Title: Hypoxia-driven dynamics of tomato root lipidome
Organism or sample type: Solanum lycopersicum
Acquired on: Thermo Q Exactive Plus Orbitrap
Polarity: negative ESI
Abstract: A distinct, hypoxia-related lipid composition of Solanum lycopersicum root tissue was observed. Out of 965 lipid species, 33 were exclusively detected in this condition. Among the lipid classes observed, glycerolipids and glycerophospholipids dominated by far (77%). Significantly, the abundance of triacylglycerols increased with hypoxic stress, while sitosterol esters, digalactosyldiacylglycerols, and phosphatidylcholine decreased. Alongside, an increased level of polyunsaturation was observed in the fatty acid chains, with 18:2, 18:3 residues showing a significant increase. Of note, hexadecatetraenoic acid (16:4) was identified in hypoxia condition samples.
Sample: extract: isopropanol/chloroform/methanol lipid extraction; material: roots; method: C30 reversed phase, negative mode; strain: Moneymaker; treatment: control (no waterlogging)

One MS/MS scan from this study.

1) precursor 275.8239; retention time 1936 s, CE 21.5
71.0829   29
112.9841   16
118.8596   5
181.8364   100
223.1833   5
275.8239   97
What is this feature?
Reads as inorganic or metal-containing ion. This scan alone may not settle the call. Estimated probability 0.78.
